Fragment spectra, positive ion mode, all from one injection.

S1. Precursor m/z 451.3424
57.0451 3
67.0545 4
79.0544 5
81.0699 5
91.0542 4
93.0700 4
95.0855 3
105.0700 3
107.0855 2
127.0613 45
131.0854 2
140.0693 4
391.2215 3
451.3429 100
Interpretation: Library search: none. Formula candidates: C28H43N4O+, score 0.86. If right, neutral C28H42N4O, [M+H]+. If C28H43N4O+: assigned ions: 131.0854 C10H11+, 127.0613 C4H7N4O+, 107.0855 C8H11+, 105.0700 C8H9+, 95.0855 C7H11+, 93.0700 C7H9+, 91.0542 C7H7+, 81.0699 C6H9+, 79.0544 C6H7+, 67.0545 C5H7+, 57.0451 C2H5N2+. Retention 4.6 min.

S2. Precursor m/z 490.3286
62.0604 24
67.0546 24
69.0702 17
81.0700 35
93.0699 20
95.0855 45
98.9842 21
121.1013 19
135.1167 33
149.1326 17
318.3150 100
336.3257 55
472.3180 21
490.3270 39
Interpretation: Likely formula C25H48NO6P ([M+H]+, ion C25H49NO6P+). Estimated probability 0.89. Retention 4.6 min.
Peak formulas, by exact mass: 62.0604: C2H8NO+ | 67.0546: C5H7+ | 69.0702: C5H9+ | 81.0700: C6H9+ | 93.0699: C7H9+ | 95.0855: C7H11+ | 98.9842: H4O4P+ | 121.1013: C9H13+ | 135.1167: C10H15+ | 149.1326: C11H17+ | 318.3150: C22H40N+ | 336.3257: C22H42NO+ | 472.3180: C25H47NO5P+ | 490.3270: C25H49NO6P+ (precursor)
Ranked candidates for C25H48NO6P [M+H]+: CCCCCC=CCC=CCC=CCCCCCCCNCCOP(=O)(O)OCC(O)CO (in silico) (0.06) | other (0.94)

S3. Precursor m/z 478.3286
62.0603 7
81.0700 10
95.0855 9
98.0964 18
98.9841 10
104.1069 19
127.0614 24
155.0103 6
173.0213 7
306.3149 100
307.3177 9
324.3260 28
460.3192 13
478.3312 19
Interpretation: Likely the lipid LPE O-19:2 (C24H48NO6P, [M+H]+). Estimated probability 0.76. Retention 4.6 min.
Peak formulas, by exact mass: 62.0603: C2H8NO+ | 81.0700: C6H9+ | 95.0855: C7H11+ | 98.0964: C6H12N+ | 98.9841: H4O4P+ | 104.1069: C5H14NO+ | 155.0103: C3H8O5P+ | 173.0213: C3H10O6P+ | 306.3149: C21H40N+ | 324.3260: C21H42NO+ | 460.3192: C24H47NO5P+ | 478.3312: C24H49NO6P+ (precursor)

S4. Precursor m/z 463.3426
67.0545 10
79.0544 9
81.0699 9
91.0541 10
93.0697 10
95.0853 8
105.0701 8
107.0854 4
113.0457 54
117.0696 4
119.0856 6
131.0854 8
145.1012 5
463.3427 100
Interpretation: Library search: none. Formula candidates: C29H43N4O+, score 0.28. Low-mass fragments fit 145.1012 C11H13+, 131.0854 C10H11+, 119.0856 C9H11+, 117.0696 C9H9+, 107.0854 C8H11+, 105.0701 C8H9+, 95.0853 C7H11+, 93.0697 C7H9+, 91.0541 C7H7+, 81.0699 C6H9+, 79.0544 C6H7+, 67.0545 C5H7+. Often a marker: 91.0541 (benzyl or tropylium); isomers are possible. Retention 4.6 min.

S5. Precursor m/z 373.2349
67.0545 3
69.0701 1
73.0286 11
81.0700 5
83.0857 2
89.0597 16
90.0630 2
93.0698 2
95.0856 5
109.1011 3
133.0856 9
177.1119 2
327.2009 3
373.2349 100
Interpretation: Likely formula C21H34O4 ([M+Na]+, ion C21H34NaO4+). Another ion of the same compound would help confirm this. Estimated probability 0.80. Retention 4.6 min.
Peak formulas, by exact mass: 67.0545: C5H7+ | 69.0701: C5H9+ | 73.0286: C3H5O2+ | 81.0700: C6H9+ | 83.0857: C6H11+ | 93.0698: C7H9+ | 95.0856: C7H11+ | 109.1011: C8H13+ | 373.2349: C21H34NaO4+ (precursor)

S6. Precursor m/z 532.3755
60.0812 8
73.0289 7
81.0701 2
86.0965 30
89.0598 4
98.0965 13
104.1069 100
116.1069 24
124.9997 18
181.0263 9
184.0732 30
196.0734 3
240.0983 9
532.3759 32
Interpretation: Tentatively the lipid LPC O-20:3 (C28H54NO6P, [M+H]+). Estimated probability 0.77. Retention 4.7 min.
Peak formulas, by exact mass: 60.0812: C3H10N+ | 73.0289: C3H5O2+ | 86.0965: C5H12N+ | 98.0965: C6H12N+ | 104.1069: C5H14NO+ | 116.1069: C6H14NO+ | 124.9997: C2H6O4P+ | 181.0263: C5H10O5P+ | 184.0732: C5H15NO4P+ | 532.3759: C28H55NO6P+ (precursor)

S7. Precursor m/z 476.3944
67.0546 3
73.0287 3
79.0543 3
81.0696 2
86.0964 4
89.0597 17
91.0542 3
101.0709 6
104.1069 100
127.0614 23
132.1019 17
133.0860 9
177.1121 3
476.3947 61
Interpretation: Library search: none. Formula candidates: C26H54NO6+, score 0.51. Low-mass fragments fit 133.0860 C6H13O3+, 132.1019 C6H14NO2+, 104.1069 C5H14NO+, 89.0597 C4H9O2+. Often a marker: 104.1069 (choline), 89.0597 (polyethylene glycol unit); isomers are possible. Retention 4.7 min.

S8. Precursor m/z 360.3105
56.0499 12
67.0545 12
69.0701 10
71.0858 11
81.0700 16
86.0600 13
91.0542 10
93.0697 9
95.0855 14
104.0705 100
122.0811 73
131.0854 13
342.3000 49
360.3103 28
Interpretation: Ion formula C20H42NO4+; adduct and structure open. A better scan would help confirm this. Estimated probability 0.95. Retention 4.7 min.
Peak formulas, by exact mass: 56.0499: C3H6N+ | 67.0545: C5H7+ | 69.0701: C5H9+ | 71.0858: C5H11+ | 81.0700: C6H9+ | 86.0600: C4H8NO+ | 91.0542: C7H7+ | 93.0697: C7H9+ | 95.0855: C7H11+ | 104.0705: C4H10NO2+ | 122.0811: C4H12NO3+ | 131.0854: C10H11+ | 342.3000: C20H40NO3+ | 360.3103: C20H42NO4+ (precursor)

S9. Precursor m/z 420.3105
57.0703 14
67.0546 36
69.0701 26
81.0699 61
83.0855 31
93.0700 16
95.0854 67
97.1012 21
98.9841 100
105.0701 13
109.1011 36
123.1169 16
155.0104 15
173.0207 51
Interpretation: Ion formula C25H42NO4+; adduct and structure open. A better scan would help confirm this. Estimated probability 0.95. Retention 4.7 min.
Peak formulas, by exact mass: 57.0703: C4H9+ | 67.0546: C5H7+ | 69.0701: C5H9+ | 81.0699: C6H9+ | 83.0855: C6H11+ | 93.0700: C7H9+ | 95.0854: C7H11+ | 97.1012: C7H13+ | 105.0701: C8H9+ | 109.1011: C8H13+ | 123.1169: C9H15+

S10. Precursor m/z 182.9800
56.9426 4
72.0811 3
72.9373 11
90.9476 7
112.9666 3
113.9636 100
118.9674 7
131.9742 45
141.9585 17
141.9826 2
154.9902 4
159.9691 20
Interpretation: Reads as inorganic or metal-containing ion. Estimated probability 0.80. Retention 4.7 min.

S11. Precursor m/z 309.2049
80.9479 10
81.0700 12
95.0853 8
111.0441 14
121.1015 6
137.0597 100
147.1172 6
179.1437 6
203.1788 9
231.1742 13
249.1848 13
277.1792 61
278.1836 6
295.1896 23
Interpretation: Likely formula C18H28O4 ([M+H]+, ion C18H29O4+). Estimated probability 0.79. Retention 4.7 min.
Peak formulas, by exact mass: 81.0700: C6H9+ | 95.0853: C7H11+ | 111.0441: C6H7O2+ | 121.1015: C9H13+ | 137.0597: C8H9O2+ | 147.1172: C11H15+ | 179.1437: C12H19O+ | 203.1788: C15H23+ | 231.1742: C16H23O+ | 249.1848: C16H25O2+ | 277.1792: C17H25O3+ | 295.1896: C17H27O4+

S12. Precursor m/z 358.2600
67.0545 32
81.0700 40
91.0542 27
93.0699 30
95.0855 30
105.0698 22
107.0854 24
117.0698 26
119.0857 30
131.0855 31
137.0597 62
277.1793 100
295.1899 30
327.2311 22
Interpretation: Likely formula C19H32O5 ([M+NH4]+, ion C19H36NO5+). A better scan would help confirm this. Estimated probability 0.75. Retention 4.7 min.
Peak formulas, by exact mass: 67.0545: C5H7+ | 81.0700: C6H9+ | 91.0542: C7H7+ | 93.0699: C7H9+ | 95.0855: C7H11+ | 105.0698: C8H9+ | 107.0854: C8H11+ | 117.0698: C9H9+ | 119.0857: C9H11+ | 131.0855: C10H11+ | 137.0597: C8H9O2+ | 277.1793: C17H25O3+ | 295.1899: C17H27O4+
Ranked candidates for C19H32O5 [M+NH4]+: COC(=O)CCCCCCCCCCC1(OC)OC(=O)C(C)=C1C (0.28) | other (0.72)

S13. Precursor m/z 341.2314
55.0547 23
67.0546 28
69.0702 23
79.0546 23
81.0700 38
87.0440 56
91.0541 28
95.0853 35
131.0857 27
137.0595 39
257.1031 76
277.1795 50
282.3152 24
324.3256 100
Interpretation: Tentative composition C19H33O5+. A better scan would help confirm this. Estimated probability 0.81. Retention 4.7 min.
Peak formulas, by exact mass: 55.0547: C4H7+ | 67.0546: C5H7+ | 69.0702: C5H9+ | 79.0546: C6H7+ | 81.0700: C6H9+ | 87.0440: C4H7O2+ | 91.0541: C7H7+ | 95.0853: C7H11+ | 131.0857: C10H11+ | 137.0595: C8H9O2+ | 277.1795: C17H25O3+

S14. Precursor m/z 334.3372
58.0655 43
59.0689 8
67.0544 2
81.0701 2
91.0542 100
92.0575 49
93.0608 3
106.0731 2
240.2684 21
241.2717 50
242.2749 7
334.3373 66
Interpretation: [M]+ of C23H42N; a weak lead is Benzyl-dimethyl-tetradecylammonium, CCCCCCCCCCCCCC[N+](C)(C)Cc1ccccc1 or something close to it. The selected precursor is its M+2 isotope peak. Estimated probability 0.67. Retention 4.7 min.

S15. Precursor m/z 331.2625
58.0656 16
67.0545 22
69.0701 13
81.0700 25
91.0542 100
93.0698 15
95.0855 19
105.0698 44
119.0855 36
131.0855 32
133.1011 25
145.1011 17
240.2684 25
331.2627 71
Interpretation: Likely formula C22H34O2 ([M+H]+, ion C22H35O2+). Estimated probability 0.80. Retention 4.8 min.
Peak formulas, by exact mass: 67.0545: C5H7+ | 69.0701: C5H9+ | 81.0700: C6H9+ | 91.0542: C7H7+ | 93.0698: C7H9+ | 95.0855: C7H11+ | 105.0698: C8H9+ | 119.0855: C9H11+ | 131.0855: C10H11+ | 133.1011: C10H13+ | 145.1011: C11H13+ | 331.2627: C22H35O2+ (precursor)

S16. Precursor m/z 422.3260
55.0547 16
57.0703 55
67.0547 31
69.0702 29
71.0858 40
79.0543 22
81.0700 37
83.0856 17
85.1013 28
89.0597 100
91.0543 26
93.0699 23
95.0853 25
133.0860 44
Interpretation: Likely formula C25H40O4 ([M+NH4]+, ion C25H44NO4+). Estimated probability 0.73. Retention 4.8 min.
Peak formulas, by exact mass: 55.0547: C4H7+ | 57.0703: C4H9+ | 67.0547: C5H7+ | 69.0702: C5H9+ | 71.0858: C5H11+ | 79.0543: C6H7+ | 81.0700: C6H9+ | 83.0856: C6H11+ | 85.1013: C6H13+ | 91.0543: C7H7+ | 93.0699: C7H9+ | 95.0853: C7H11+

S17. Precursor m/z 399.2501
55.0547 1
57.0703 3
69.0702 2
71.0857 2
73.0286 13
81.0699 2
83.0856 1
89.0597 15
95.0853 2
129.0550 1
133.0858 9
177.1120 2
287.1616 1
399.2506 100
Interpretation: Likely Tri(butoxyethyl)phosphate, CCCCOCCOP(=O)(OCCOCCCC)OCCOCCCC (C18H39O7P, [M+H]+). A better scan would help confirm this. Estimated probability 0.81. Retention 4.8 min.
Peak formulas, by exact mass: 55.0547: C4H7+ | 57.0703: C4H9+ | 69.0702: C5H9+ | 71.0857: C5H11+ | 73.0286: C3H5O2+ | 81.0699: C6H9+ | 83.0856: C6H11+ | 89.0597: C4H9O2+ | 95.0853: C7H11+ | 129.0550: C6H9O3+ | 133.0858: C6H13O3+ | 177.1120: C8H17O4+ | 287.1616: C11H28O6P+ | 399.2506: C18H40O7P+ (precursor)
Ranked candidates for C18H39O7P [M+H]+: Tri(butoxyethyl)phosphate, CCCCOCCOP(=O)(OCCOCCCC)OCCOCCCC (0.81) | other (0.19)

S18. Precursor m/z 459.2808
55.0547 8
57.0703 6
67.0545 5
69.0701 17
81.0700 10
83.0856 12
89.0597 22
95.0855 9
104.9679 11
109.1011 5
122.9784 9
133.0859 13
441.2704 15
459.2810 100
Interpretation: Likely decaethylene glycol, OCCOCCOCCOCCOCCOCCOCCOCCOCCOCCO (C20H42O11, [M+H]+). Likely class: Organooxygen compounds. A better scan would help confirm this. Estimated probability 0.77. Retention 4.8 min.
Peak formulas, by exact mass: 55.0547: C4H7+ | 57.0703: C4H9+ | 67.0545: C5H7+ | 69.0701: C5H9+ | 81.0700: C6H9+ | 83.0856: C6H11+ | 89.0597: C4H9O2+ | 95.0855: C7H11+ | 109.1011: C8H13+ | 133.0859: C6H13O3+ | 441.2704: C20H41O10+ | 459.2810: C20H43O11+ (precursor)
Ranked candidates for C20H42O11 [M+H]+: decaethylene glycol, OCCOCCOCCOCCOCCOCCOCCOCCOCCOCCO (0.77) | other (0.23)

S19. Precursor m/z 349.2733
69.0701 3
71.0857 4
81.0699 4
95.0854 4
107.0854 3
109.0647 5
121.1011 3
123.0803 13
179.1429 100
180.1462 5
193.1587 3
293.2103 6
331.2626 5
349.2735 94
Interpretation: [M+H]+ of C22H36O3; a weak lead is 12,15-Epoxy-13,14-dimethyleicosa-10,12,14-trienoic acid, CCCCCc1oc(C=CCCCCCCCCC(=O)O)c(C)c1C or something close to it. Estimated probability 0.51. Retention 4.8 min.
Peak formulas, by exact mass: 95.0854: C7H11+ | 109.0647: C7H9O+ | 123.0803: C8H11O+ | 179.1429: C12H19O+ | 293.2103: C18H29O3+ | 331.2626: C22H35O2+ | 349.2735: C22H37O3+ (precursor)
Ranked candidates for C22H36O3 [M+H]+: 12,15-Epoxy-13,14-dimethyleicosa-10,12,14-trienoic acid, CCCCCc1oc(C=CCCCCCCCCC(=O)O)c(C)c1C (0.44) | 10-(4-octylfuran-3-yl)dec-8-enoic acid, CCCCCCCCc1cocc1CC=CCCCCCCC(=O)O (0.04) | other (0.52)

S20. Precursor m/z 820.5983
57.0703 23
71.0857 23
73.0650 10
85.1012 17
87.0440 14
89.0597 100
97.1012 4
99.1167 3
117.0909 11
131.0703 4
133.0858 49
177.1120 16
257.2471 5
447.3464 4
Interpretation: Likely formula C40H82O15 ([M+NH4]+, ion C40H86NO15+). Estimated probability 0.88. Retention 4.8 min.
Peak formulas, by exact mass: 57.0703: C4H9+ | 71.0857: C5H11+ | 73.0650: C4H9O+ | 85.1012: C6H13+ | 87.0440: C4H7O2+ | 89.0597: C4H9O2+ | 117.0909: C6H13O2+ | 133.0858: C6H13O3+ | 177.1120: C8H17O4+ | 257.2471: C16H33O2+ | 447.3464: C28H47O4+
Ranked candidates for C40H82O15 [M+NH4]+: CCCCCCCCCCCCOCCOCCOCCOCCOCCOCCOCCOCCOCCOCCOCCOCCOCCOCCO (0.42) | other (0.58)

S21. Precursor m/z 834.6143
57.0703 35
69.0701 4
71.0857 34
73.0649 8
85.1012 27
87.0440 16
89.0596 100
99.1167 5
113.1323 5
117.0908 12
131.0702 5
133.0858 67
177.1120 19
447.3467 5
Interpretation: Likely formula C41H84O15 ([M+NH4]+, ion C41H88NO15+). Estimated probability 0.83. Retention 4.8 min.
Peak formulas, by exact mass: 57.0703: C4H9+ | 69.0701: C5H9+ | 71.0857: C5H11+ | 73.0649: C4H9O+ | 85.1012: C6H13+ | 87.0440: C4H7O2+ | 89.0596: C4H9O2+ | 99.1167: C7H15+ | 113.1323: C8H17+ | 117.0908: C6H13O2+ | 131.0702: C6H11O3+ | 133.0858: C6H13O3+ | 177.1120: C8H17O4+ | 447.3467: C28H47O4+
Ranked candidates for C41H84O15 [M+NH4]+: CCCCCCCCCCCCCOCCOCCOCCOCCOCCOCCOCCOCCOCCOCCOCCOCCOCCOCCO (0.28) | CC(C)CCCCCCCCCCOCCOCCOCCOCCOCCOCCOCCOCCOCCOCCOCCOCCOCCOCCO (0.06) | other (0.66)

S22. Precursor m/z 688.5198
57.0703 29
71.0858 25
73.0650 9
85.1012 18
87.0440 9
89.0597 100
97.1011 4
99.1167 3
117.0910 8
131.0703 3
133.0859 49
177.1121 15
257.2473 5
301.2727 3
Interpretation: [M+NH4]+ of C34H70O12; a weak lead is CCCCCCCCCCCCOCCOCCOCCOCCOCCOCCOCCOCCOCCOCCOCCO or something close to it. Estimated probability 0.57. Retention 4.9 min.
Peak formulas, by exact mass: 57.0703: C4H9+ | 71.0858: C5H11+ | 73.0650: C4H9O+ | 85.1012: C6H13+ | 87.0440: C4H7O2+ | 89.0597: C4H9O2+ | 117.0910: C6H13O2+ | 133.0859: C6H13O3+ | 177.1121: C8H17O4+ | 257.2473: C16H33O2+
Ranked candidates for C34H70O12 [M+NH4]+: CCCCCCCCCCCCOCCOCCOCCOCCOCCOCCOCCOCCOCCOCCOCCO (0.57) | other (0.43)

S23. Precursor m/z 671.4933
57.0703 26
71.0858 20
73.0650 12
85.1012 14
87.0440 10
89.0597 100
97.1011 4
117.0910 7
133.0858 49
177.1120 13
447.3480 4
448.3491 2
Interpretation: [M+H]+ of C34H70O12; a weak lead is CCCCCCCCCCCCOCCOCCOCCOCCOCCOCCOCCOCCOCCOCCOCCO or something close to it. Likely class: Organooxygen compounds. Estimated probability 0.53. Retention 4.9 min.
Peak formulas, by exact mass: 57.0703: C4H9+ | 71.0858: C5H11+ | 73.0650: C4H9O+ | 85.1012: C6H13+ | 87.0440: C4H7O2+ | 89.0597: C4H9O2+ | 117.0910: C6H13O2+ | 133.0858: C6H13O3+ | 177.1120: C8H17O4+
Ranked candidates for C34H70O12 [M+H]+: CCCCCCCCCCCCOCCOCCOCCOCCOCCOCCOCCOCCOCCOCCOCCO (0.53) | other (0.47)

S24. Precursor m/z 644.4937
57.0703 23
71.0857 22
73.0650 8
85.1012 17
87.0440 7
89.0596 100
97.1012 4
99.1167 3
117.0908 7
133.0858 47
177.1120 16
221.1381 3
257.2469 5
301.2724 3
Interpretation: [M+NH4]+ of C32H66O11; a weak lead is CCCCCCCCCCCCOCCOCCOCCOCCOCCOCCOCCOCCOCCOCCO or something close to it. Likely class: Organooxygen compounds. Estimated probability 0.54. Retention 4.9 min.
Peak formulas, by exact mass: 57.0703: C4H9+ | 71.0857: C5H11+ | 73.0650: C4H9O+ | 85.1012: C6H13+ | 87.0440: C4H7O2+ | 89.0596: C4H9O2+ | 117.0908: C6H13O2+ | 133.0858: C6H13O3+ | 177.1120: C8H17O4+ | 257.2469: C16H33O2+
Ranked candidates for C32H66O11 [M+NH4]+: CCCCCCCCCCCCOCCOCCOCCOCCOCCOCCOCCOCCOCCOCCO (0.54) | other (0.46)

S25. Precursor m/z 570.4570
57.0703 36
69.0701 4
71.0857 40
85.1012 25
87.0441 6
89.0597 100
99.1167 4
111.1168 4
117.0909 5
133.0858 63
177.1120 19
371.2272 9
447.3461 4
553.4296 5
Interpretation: [M+NH4]+ of C29H60O9; a weak lead is CCCCCCCCCCCCCOCCOCCOCCOCCOCCOCCOCCOCCO or something close to it. Estimated probability 0.52. Retention 4.9 min.
Peak formulas, by exact mass: 57.0703: C4H9+ | 69.0701: C5H9+ | 71.0857: C5H11+ | 85.1012: C6H13+ | 87.0441: C4H7O2+ | 89.0597: C4H9O2+ | 99.1167: C7H15+ | 111.1168: C8H15+ | 117.0909: C6H13O2+ | 133.0858: C6H13O3+ | 177.1120: C8H17O4+ | 371.2272: C16H35O9+ | 553.4296: C29H61O9+
Ranked candidates for C29H60O9 [M+NH4]+: CCCCCCCCCCCCCOCCOCCOCCOCCOCCOCCOCCOCCO (0.41) | CC(C)CCCCCCCCCCOCCOCCOCCOCCOCCOCCOCCOCCO (0.10) | other (0.49)

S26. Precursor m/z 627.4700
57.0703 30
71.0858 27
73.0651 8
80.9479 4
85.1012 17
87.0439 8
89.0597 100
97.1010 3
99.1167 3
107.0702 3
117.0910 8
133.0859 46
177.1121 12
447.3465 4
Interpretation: [M+H]+ of C32H66O11; a weak lead is CCCCCCCCCCCCOCCOCCOCCOCCOCCOCCOCCOCCOCCOCCO or something close to it. Estimated probability 0.54. Retention 4.9 min.
Peak formulas, by exact mass: 57.0703: C4H9+ | 71.0858: C5H11+ | 73.0651: C4H9O+ | 85.1012: C6H13+ | 87.0439: C4H7O2+ | 89.0597: C4H9O2+ | 117.0910: C6H13O2+ | 133.0859: C6H13O3+ | 177.1121: C8H17O4+
Ranked candidates for C32H66O11 [M+H]+: CCCCCCCCCCCCOCCOCCOCCOCCOCCOCCOCCOCCOCCOCCO (0.54) | other (0.46)

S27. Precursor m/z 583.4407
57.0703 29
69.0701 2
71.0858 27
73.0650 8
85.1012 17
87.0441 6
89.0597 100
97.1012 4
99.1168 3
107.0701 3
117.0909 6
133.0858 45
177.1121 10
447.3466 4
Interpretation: [M+H]+ of C30H62O10; probably Polidocanol, CCCCCCCCCCCCOCCOCCOCCOCCOCCOCCOCCOCCOCCO or a near isomer. Estimated probability 0.87. Retention 4.9 min.
Peak formulas, by exact mass: 57.0703: C4H9+ | 71.0858: C5H11+ | 73.0650: C4H9O+ | 85.1012: C6H13+ | 87.0441: C4H7O2+ | 89.0597: C4H9O2+ | 117.0909: C6H13O2+ | 133.0858: C6H13O3+ | 177.1121: C8H17O4+
Ranked candidates for C30H62O10 [M+H]+: Polidocanol, CCCCCCCCCCCCOCCOCCOCCOCCOCCOCCOCCOCCOCCO (0.87) | other (0.13)

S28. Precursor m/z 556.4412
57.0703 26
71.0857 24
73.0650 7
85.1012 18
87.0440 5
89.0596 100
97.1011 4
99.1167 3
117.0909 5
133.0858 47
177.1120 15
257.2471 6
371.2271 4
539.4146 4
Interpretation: [M+NH4]+ of C28H58O9; probably Octaethylene glycol monododecyl ether, CCCCCCCCCCCCOCCOCCOCCOCCOCCOCCOCCOCCO or a near isomer. Estimated probability 0.74. Retention 4.9 min.
Peak formulas, by exact mass: 57.0703: C4H9+ | 71.0857: C5H11+ | 73.0650: C4H9O+ | 85.1012: C6H13+ | 87.0440: C4H7O2+ | 89.0596: C4H9O2+ | 117.0909: C6H13O2+ | 133.0858: C6H13O3+ | 177.1120: C8H17O4+ | 257.2471: C16H33O2+
Ranked candidates for C28H58O9 [M+NH4]+: Octaethylene glycol monododecyl ether, CCCCCCCCCCCCOCCOCCOCCOCCOCCOCCOCCOCCO (0.74) | other (0.26)

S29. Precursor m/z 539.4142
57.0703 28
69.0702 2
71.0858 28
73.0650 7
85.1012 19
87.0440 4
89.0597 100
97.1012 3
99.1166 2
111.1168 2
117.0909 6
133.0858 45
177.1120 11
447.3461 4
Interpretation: [M+H]+ of C28H58O9; probably Octaethylene glycol monododecyl ether, CCCCCCCCCCCCOCCOCCOCCOCCOCCOCCOCCOCCO or a near isomer. Estimated probability 0.71. Retention 4.9 min.
Peak formulas, by exact mass: 57.0703: C4H9+ | 71.0858: C5H11+ | 73.0650: C4H9O+ | 85.1012: C6H13+ | 87.0440: C4H7O2+ | 89.0597: C4H9O2+ | 117.0909: C6H13O2+ | 133.0858: C6H13O3+ | 177.1120: C8H17O4+
Ranked candidates for C28H58O9 [M+H]+: Octaethylene glycol monododecyl ether, CCCCCCCCCCCCOCCOCCOCCOCCOCCOCCOCCOCCO (0.71) | other (0.29)

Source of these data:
Source given for the study: environmental samples
Acquired on: Q Exactive
Preparation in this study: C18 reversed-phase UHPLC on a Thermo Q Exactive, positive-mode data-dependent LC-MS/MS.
Method: C18 reversed-phase UHPLC, Q Exactive, positive mode
Project: EMP 500 Metabolomics
